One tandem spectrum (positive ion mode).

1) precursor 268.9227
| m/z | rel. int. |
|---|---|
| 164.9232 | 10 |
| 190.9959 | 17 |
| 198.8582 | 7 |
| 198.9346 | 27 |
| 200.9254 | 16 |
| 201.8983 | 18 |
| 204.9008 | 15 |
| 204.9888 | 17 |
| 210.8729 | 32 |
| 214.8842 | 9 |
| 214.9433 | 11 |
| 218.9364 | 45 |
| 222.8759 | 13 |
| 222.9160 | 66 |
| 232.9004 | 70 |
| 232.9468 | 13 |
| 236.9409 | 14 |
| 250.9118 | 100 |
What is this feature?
Losses from the precursor: H2O to 250.9118, HCl to 232.9468, 2 H2O to 232.9004, CH2O2 to 222.9160. RT = 32 s

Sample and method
Species: Mus musculus
Instrument: 6545 Q-TOF LC/MS
Study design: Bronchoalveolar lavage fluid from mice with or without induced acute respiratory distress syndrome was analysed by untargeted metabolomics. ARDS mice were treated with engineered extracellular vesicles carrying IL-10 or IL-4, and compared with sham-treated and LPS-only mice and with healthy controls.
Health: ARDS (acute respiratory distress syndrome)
Treatment: LPS, no vesicle treatment
Latitude and longitude as deposited: 40.00 N, 83.02 W
Extract: chloroform-methanol-water (1:3:1)
Material: bronchoalveolar lavage fluid
Dataset: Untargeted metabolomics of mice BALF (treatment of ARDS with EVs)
